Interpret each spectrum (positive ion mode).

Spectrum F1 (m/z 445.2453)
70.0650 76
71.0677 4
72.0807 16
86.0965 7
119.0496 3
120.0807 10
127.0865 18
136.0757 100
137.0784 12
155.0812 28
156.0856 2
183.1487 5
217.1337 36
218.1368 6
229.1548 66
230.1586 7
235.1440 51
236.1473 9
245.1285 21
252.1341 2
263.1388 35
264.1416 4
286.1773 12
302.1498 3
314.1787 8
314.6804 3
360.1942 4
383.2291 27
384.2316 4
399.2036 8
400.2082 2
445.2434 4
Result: Small ions: 155.0812 C7H11N2O2+, 136.0757 C8H10NO+, 127.0865 C6H11N2O+, 120.0807 C8H10N+, 86.0965 C5H12N+, 72.0807 C4H10N+, 70.0650 C4H8N+. Often a marker: 136.0757 (tyrosine immonium), 70.0650 (proline immonium); isomers are possible. Candidate ion formulas, none certain: C23H33N4O5+ (91% of fragment height). RT = 6.8 min

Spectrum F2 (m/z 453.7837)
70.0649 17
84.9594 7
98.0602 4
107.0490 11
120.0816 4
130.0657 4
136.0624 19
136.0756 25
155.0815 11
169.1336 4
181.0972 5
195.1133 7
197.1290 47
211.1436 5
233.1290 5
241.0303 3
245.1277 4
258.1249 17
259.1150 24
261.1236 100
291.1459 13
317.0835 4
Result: Small ions: 155.0815 C7H11N2O2+, 136.0756 C8H10NO+, 107.0490 C7H7O+, 70.0649 C4H8N+. Often a marker: 136.0756 (tyrosine immonium), 70.0649 (proline immonium); isomers are possible. RT = 1.0 min

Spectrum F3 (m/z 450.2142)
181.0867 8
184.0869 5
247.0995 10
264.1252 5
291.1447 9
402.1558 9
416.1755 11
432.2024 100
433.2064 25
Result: Losses from the precursor: H2O to 432.2024. RT = 6.5 min

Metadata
Instrument: impact
Sample metadata: run type: blank
Study: Burkholderia trimethoprim LB
Accession: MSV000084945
